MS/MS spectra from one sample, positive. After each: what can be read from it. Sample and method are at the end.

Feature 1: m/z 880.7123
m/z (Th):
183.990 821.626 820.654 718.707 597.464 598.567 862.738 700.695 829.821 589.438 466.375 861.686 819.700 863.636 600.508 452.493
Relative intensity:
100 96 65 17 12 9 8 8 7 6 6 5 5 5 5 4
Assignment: Best ion formula, uncertain: C52H99NO7P+. This scan alone may not settle the call. tR 1506 s.

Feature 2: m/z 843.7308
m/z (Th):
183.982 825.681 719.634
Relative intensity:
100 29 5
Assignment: The ion is C49H100N2O6P+. This scan alone may not settle the call. Some main peaks are unassigned, so the spectrum may be mixed. tR 1511 s.

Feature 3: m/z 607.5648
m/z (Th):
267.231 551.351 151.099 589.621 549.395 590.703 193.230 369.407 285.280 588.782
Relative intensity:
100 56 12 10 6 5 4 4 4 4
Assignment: Best ion formula, uncertain: C39H75O4+. tR 1512 s.
Peaks:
m/z 267.231 C17H31O2+

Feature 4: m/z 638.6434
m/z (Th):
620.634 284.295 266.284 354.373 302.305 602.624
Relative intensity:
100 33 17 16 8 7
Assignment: Likely the lipid Cer 41:0;O2 (C41H83NO3, [M+H]+). tR 1513 s.
Peaks:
m/z 266.284 C18H36N+
m/z 284.295 C18H38NO+
m/z 302.305 C18H40NO2+
m/z 354.373 C23H48NO+
m/z 602.624 C41H80NO+
m/z 620.634 C41H82NO2+

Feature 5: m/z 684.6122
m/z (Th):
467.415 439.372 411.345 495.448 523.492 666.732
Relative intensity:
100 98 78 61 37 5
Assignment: Best ion formula, uncertain: C41H82NO6+. This scan alone may not settle the call. tR 1515 s.

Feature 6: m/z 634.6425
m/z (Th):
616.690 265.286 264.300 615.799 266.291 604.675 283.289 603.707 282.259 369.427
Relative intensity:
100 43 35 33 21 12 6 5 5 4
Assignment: Likely inorganic or metal-containing ion. This scan alone may not settle the call. tR 1518 s.

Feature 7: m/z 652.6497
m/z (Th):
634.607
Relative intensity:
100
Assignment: Likely inorganic or metal-containing ion. This scan alone may not settle the call. tR 1520 s.

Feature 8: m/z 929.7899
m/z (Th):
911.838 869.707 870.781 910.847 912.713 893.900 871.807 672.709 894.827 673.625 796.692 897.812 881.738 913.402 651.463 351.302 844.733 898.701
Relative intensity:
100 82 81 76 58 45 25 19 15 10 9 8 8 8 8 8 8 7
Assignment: Best ion formula, uncertain: C57H105N2O7+. This ion alone may not settle the call. tR 1522 s.

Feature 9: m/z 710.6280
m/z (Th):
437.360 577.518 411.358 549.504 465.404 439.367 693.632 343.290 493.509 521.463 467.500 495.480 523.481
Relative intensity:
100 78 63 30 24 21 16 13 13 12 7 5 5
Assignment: The ion is C43H84NO6+. This scan alone may not settle the call. tR 1522 s.

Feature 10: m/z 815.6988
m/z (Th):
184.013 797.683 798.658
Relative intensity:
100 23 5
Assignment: A weak lead: SM 42:1;O2, C47H95N2O6P, [M+H]+. This scan alone may not settle the call. tR 1526 s.

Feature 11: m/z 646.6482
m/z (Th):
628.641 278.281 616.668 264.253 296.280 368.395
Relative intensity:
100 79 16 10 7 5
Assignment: The ion is C43H84NO2+. This scan alone may not settle the call. Some main peaks are unassigned, so the spectrum may be mixed. tR 1531 s.

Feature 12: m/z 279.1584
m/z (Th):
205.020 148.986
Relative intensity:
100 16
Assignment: The ion is C16H23O4+. This scan alone may not settle the call. Some main peaks are unassigned, so the spectrum may be mixed. tR 1531 s.

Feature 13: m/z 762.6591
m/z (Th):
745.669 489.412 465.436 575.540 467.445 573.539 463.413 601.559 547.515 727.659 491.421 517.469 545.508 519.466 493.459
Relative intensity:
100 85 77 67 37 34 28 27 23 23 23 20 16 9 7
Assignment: Best ion formula, uncertain: C47H88NO6+. tR 1534 s.

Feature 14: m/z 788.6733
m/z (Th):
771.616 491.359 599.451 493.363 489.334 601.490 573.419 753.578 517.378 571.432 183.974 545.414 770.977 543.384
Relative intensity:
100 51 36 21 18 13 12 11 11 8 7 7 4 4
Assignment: Best ion formula, uncertain: C49H90NO6+. This scan alone may not settle the call. Some main peaks are unassigned, so the spectrum may be mixed. tR 1535 s.

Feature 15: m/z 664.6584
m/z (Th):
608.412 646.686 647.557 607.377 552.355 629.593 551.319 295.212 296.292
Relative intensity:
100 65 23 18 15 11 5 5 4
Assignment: Best ion formula, uncertain: C43H86NO3+. Some main peaks are unassigned, so the spectrum may be mixed. tR 1535 s.

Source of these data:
Acquired on: LTQ Velos ETD
Run type: pooled QC
Method: LC-MS/MS lipidomics positive mode
Data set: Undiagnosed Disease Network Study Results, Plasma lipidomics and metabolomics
